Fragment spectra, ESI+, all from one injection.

MsmsSpectrum(Title=1, Pepmass=752.5159, peaks=[(752.5162,16,"C38H74NO13+ (precursor)"),(735.4895,9,"C38H71O13+ (NH3 lost)"),(321.2421,8,"C20H33O3+ (piece *CCOCCOCCOc1ccc(C(C)(C)CC(C)(C)C)cc1)"),(277.2166,29,"C18H29O2+ (piece *CCOCCOc1ccc(C(C)(C)CC(C)(C)C)cc1)"),(233.1900,20,"C16H25O+ (piece *CCOc1ccc(C(C)(C)CC(C)(C)C)cc1)"),(177.1122,20,"C8H17O4+ (piece *CCOCCOCCOCCO)"),(165.0911,10,"C10H13O2+"),(147.0805,10,"C10H11O+"),(133.0860,61,"C6H13O3+ (piece *CCOCCOCCO)"),(131.0703,9,"C6H11O3+"),(121.0649,14,"C8H9O+"),(89.0599,100,"C4H9O2+ (piece *CCOCCO)"),(87.0443,20,"C4H7O2+"),(57.0702,45,"C4H9+ (piece *C(C)(C)C)")])
Annotation: [M+NH4]+ of C38H70O13, probably CC(C)(C)CC(C)(C)c1ccc(OCCOCCOCCOCCOCCOCCOCCOCCOCCOCCOCCOCCO)cc1. RT = 417 s.
Candidates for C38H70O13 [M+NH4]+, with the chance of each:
CC(C)(C)CC(C)(C)c1ccc(OCCOCCOCCOCCOCCOCCOCCOCCOCCOCCOCCOCCO)cc1 74%
CCCCCCCCc1ccc(OCCOCCOCCOCCOCCOCCOCCOCCOCCOCCOCCOCCO)cc1 4%
not listed 22%

MsmsSpectrum(Title=2, Pepmass=532.3842, peaks=[(532.3841,14,"C28H54NO8+ (precursor)"),(515.3571,44,"C28H51O8+ (NH3 lost)"),(403.2323,31,"C20H35O8+ (C8H19N lost)"),(277.2163,38,"C18H29O2+"),(233.1901,30,"C16H25O+"),(209.1172,12,"C12H17O3+"),(177.1122,20),(165.0910,28,"C10H13O2+"),(147.0805,13,"C10H11O+"),(133.0859,70),(121.0649,37,"C8H9O+"),(89.0599,100),(87.0442,10,"C4H7O2+"),(57.0701,55,"C4H9+")])
Annotation: Tentatively CC(C)(C)CC(C)(C)c1ccc(OCCOCCOCCOCCOCCOCCOCCO)cc1 (C28H50O8, [M+NH4]+). RT = 426 s.
Candidates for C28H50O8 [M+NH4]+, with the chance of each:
CC(C)(C)CC(C)(C)c1ccc(OCCOCCOCCOCCOCCOCCOCCO)cc1 66%
not listed 34%

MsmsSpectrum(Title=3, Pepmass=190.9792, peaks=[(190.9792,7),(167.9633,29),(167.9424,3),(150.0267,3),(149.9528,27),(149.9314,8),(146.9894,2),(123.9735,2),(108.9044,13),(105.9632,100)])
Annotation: Likely inorganic or metal-containing ion. RT = 411 s

MsmsSpectrum(Title=4, Pepmass=517.3533, peaks=[(283.1747,9),(221.1385,15),(199.1253,10),(177.1121,34),(172.1154,25),(155.0987,8),(133.0859,84),(131.1627,11),(130.1591,34),(116.0530,16),(102.0681,8),(89.0599,100),(87.0443,22,"C4H7O2+"),(74.0965,15)])
Annotation: C31H49O6+; most likely C31H48O6 as [M+H]+. No structure assigned. A better scan would help confirm this. RT = 437 s

MsmsSpectrum(Title=5, Pepmass=387.1935, peaks=[(387.1928,22,"C21H27N2O5+ (precursor)"),(331.1308,100,"C17H19N2O5+ (C4H8 lost)"),(275.0679,13,"C13H11N2O5+ (C8H16 lost)"),(231.0782,9),(227.0472,4),(175.0154,48),(121.0649,3),(105.0702,70,"C8H9+"),(101.0601,8,"C5H9O2+"),(83.0492,14,"C5H7O+"),(71.0492,7,"C4H7O+"),(57.0701,8,"C4H9+")])
Annotation: Ion formula probably C21H27N2O5+. A better scan would help confirm this. RT = 406 s

MsmsSpectrum(Title=6, Pepmass=488.3581, peaks=[(488.3590,10,"C26H50NO7+ (precursor)"),(471.3312,53,"C26H47O7+ (NH3 lost)"),(359.2067,65,"C18H31O7+ (piece *c1ccc(OCCOCCOCCOCCOCCOCCO)cc1)"),(277.2164,36),(233.1902,27,"C16H25O+ (piece *CCOc1ccc(C(C)(C)CC(C)(C)C)cc1)"),(209.1172,14,"C12H17O3+"),(177.1122,20),(165.0910,40,"C10H13O2+"),(147.0806,13,"C10H11O+"),(133.0859,68),(121.0649,52,"C8H9O+"),(89.0599,100),(74.0965,9),(57.0701,56,"C4H9+ (piece *C(C)(C)C)")])
Annotation: [M+NH4]+ of C26H46O7, probably CC(C)(C)CC(C)(C)c1ccc(OCCOCCOCCOCCOCCOCCO)cc1. Likely class: Benzene and substituted derivatives. RT = 436 s.
Candidates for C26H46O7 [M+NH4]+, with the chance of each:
CC(C)(C)CC(C)(C)c1ccc(OCCOCCOCCOCCOCCOCCO)cc1 78%
not listed 22%

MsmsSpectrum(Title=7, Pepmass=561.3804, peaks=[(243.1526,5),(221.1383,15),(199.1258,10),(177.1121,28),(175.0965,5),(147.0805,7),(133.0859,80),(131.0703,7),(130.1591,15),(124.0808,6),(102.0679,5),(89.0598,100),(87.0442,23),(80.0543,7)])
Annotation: By mass alone: 130.1591 C8H20N+, 89.0598 C4H9O2+, 87.0442 C4H7O2+. Often a marker: 89.0598 (polyethylene glycol unit); isomers are possible. RT = 435 s

MsmsSpectrum(Title=8, Pepmass=568.3488, peaks=[(551.3204,21,"C30H47O9+ (NH3 lost)"),(447.2562,11),(269.1543,26,"C18H21O2+"),(177.1121,20,"C8H17O4+"),(165.0912,18,"C10H13O2+"),(149.0963,9,"C10H13O+"),(147.0807,16,"C10H11O+"),(133.0859,63,"C6H13O3+"),(130.1591,100),(121.0649,88,"C8H9O+"),(105.0702,91,"C8H9+"),(89.0599,98,"C4H9O2+"),(87.0442,12,"C4H7O2+"),(74.0965,66)])
Annotation: Ion formula probably C30H50NO9+. RT = 417 s

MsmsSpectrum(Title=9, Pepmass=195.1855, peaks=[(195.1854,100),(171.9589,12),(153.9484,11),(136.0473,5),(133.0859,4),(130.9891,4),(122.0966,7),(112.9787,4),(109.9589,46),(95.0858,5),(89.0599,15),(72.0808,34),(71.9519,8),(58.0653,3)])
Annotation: By mass alone: 122.0966 C8H12N+, 95.0858 C7H11+, 72.0808 C4H10N+, 58.0653 C3H8N+. RT = 433 s

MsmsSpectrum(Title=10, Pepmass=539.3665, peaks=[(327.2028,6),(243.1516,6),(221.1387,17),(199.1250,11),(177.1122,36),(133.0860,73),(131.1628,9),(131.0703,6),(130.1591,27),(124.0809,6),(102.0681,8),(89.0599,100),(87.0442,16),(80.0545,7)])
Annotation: By mass alone: 130.1591 C8H20N+, 89.0599 C4H9O2+, 87.0442 C4H7O2+. Often a marker: 89.0599 (polyethylene glycol unit); isomers are possible. RT = 436 s

MsmsSpectrum(Title=11, Pepmass=674.5058, peaks=[(233.1747,7,"C12H25O4+"),(175.1329,15,"C9H19O3+"),(130.1591,8),(117.0912,39,"C6H13O2+"),(115.0756,6,"C6H11O2+"),(101.0964,3),(99.0808,3),(97.0655,2),(74.0965,6),(59.0494,100,"C3H7O+"),(57.0338,9,"C3H5O+")])
Annotation: [M+NH4]+ of C33H68O12, probably PPG (11), CC(O)COC(C)COC(C)COC(C)COC(C)COC(C)COC(C)COC(C)COC(C)COC(C)COC(C)CO. A better scan would help confirm this. RT = 423 s.
Candidates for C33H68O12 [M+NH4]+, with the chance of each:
PPG (11), CC(O)COC(C)COC(C)COC(C)COC(C)COC(C)COC(C)COC(C)COC(C)COC(C)COC(C)CO 86%
not listed 14%

MsmsSpectrum(Title=12, Pepmass=280.2487, peaks=[(263.2222,10,"C14H31O4+ (NH3 lost)"),(239.0906,2),(151.0965,100,"C6H15O4+ (C8H19N lost)"),(149.0232,2),(133.0857,14),(107.0704,4,"C4H11O3+ (C10H23NO lost)"),(89.0599,81),(71.0856,25,"C5H11+"),(57.0701,19,"C4H9+")])
Annotation: Tentatively 2-[2-(2-octoxyethoxy)ethoxy]ethanol, CCCCCCCCOCCOCCOCCO (C14H30O4, [M+NH4]+). RT = 412 s.
Candidates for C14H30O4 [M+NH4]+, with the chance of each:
2-[2-(2-octoxyethoxy)ethoxy]ethanol, CCCCCCCCOCCOCCOCCO 58%
2-[2-[2-(2-ethylhexoxy)ethoxy]ethoxy]ethanol, CCCCC(CC)COCCOCCOCCO 3%
not listed 39%

MsmsSpectrum(Title=13, Pepmass=444.3319, peaks=[(427.3051,43,"C24H43O6+ (NH3 lost)"),(315.1806,100,"C16H27O6+ (piece *c1ccc(OCCOCCOCCOCCOCCO)cc1)"),(277.2163,17),(233.1903,16,"C16H25O+ (piece *CCOc1ccc(C(C)(C)CC(C)(C)C)cc1)"),(227.1279,6,"C12H19O4+"),(209.1172,16,"C12H17O3+"),(177.1123,8),(165.0910,40,"C10H13O2+"),(147.0805,9,"C10H11O+"),(133.0860,49),(121.0649,53,"C8H9O+"),(89.0599,73),(74.0965,11),(57.0701,48,"C4H9+ (piece *C(C)(C)C)")])
Annotation: [M+NH4]+ of C24H42O6, probably CC(C)(C)CC(C)(C)c1ccc(OCCOCCOCCOCCOCCO)cc1. Likely class: Benzene and substituted derivatives. RT = 428 s.
Candidates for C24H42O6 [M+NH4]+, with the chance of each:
CC(C)(C)CC(C)(C)c1ccc(OCCOCCOCCOCCOCCO)cc1 77%
not listed 23%

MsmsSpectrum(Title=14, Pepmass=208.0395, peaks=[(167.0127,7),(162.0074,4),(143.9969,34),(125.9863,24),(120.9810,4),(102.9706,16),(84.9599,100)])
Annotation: Probably not a sample metabolite as such: calcium adduct ion, CaC7H10N3O2+. RT = 432 s

MsmsSpectrum(Title=15, Pepmass=263.2221, peaks=[(245.1902,2),(151.0965,52,"C6H15O4+ (C8H16 lost)"),(137.0960,3),(133.0858,12),(130.0862,3),(123.0807,2),(107.0705,7,"C4H11O3+ (C10H20O lost)"),(89.0598,100),(71.0855,31,"C5H11+ (C9H20O4 lost)"),(57.0701,23,"C4H9+")])
Annotation: Tentatively 2-[2-(2-octoxyethoxy)ethoxy]ethanol, CCCCCCCCOCCOCCOCCO (C14H30O4, [M+H]+). RT = 411 s.
Candidates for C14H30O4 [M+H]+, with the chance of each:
2-[2-(2-octoxyethoxy)ethoxy]ethanol, CCCCCCCCOCCOCCOCCO 70%
2-[2-[2-(2-ethylhexoxy)ethoxy]ethoxy]ethanol, CCCCC(CC)COCCOCCOCCO 4%
not listed 26%

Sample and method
Organism listed for the study: Cyanobacteria
MS platform: Q Exactive
Study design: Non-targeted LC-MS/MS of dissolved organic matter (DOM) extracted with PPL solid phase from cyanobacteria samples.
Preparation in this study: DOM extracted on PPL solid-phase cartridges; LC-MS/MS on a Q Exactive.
Extract: PPL solid phase extraction
Material: dissolved organic matter PPL extract
Data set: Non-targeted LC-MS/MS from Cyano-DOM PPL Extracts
